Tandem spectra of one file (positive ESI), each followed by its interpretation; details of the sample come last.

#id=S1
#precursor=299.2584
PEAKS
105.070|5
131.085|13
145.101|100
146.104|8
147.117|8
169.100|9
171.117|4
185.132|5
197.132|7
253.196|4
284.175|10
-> Ion C18H35O3+, likely [M+H]+ of C18H34O3; structure open. A better scan would help confirm this. (p = 0.73). Eluted at 5.6 min.
Possible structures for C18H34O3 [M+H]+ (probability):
FA 18:1+1O, CCCCCCCCC1OC1CCCCCCCC(=O)O (25%)
10-Oxooctadecanoic acid, CCCCCCCCC(=O)CCCCCCCCC(=O)O (4%)
12-Oxooctadecanoic acid, CCCCCCC(=O)CCCCCCCCCCC(=O)O (3%)
none of these (68%)
Annotated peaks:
147.117 = C11H15+
145.101 = C11H13+
131.085 = C10H11+
105.070 = C8H9+

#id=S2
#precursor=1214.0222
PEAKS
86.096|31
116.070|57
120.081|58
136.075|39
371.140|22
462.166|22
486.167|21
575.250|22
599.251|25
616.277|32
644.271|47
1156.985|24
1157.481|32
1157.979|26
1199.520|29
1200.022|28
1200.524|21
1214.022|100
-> Fragments with one fitting formula: 120.081 C8H10N+, 116.070 C5H10NO2+, 86.096 C5H12N+. No formula scored well. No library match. Eluted at 5.6 min.

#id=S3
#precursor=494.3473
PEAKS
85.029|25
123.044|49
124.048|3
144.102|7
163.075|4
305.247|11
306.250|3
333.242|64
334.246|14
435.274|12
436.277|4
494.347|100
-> Best ion formula, uncertain: C28H48NO6+. A better scan would help confirm this. (p = 0.76). Eluted at 5.6 min.
Annotated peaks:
494.347 = C28H48NO6+ precursor
435.274 = C25H39O6+ loss of C3H9N
333.242 = C21H33O3+
305.247 = C20H33O2+
163.075 = C10H11O2+
144.102 = C7H14NO2+
85.029 = C4H5O2+

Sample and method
Source: Mus musculus
MS platform: maXis
Preparation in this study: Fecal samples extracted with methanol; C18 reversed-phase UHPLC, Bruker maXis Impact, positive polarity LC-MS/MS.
Run details: extract: methanol; material: feces; method: C18 RP-UHPLC, positive mode, maXis Impact
Project: SEED Mouse Fecal
Tags: mouse, fecal, SEED
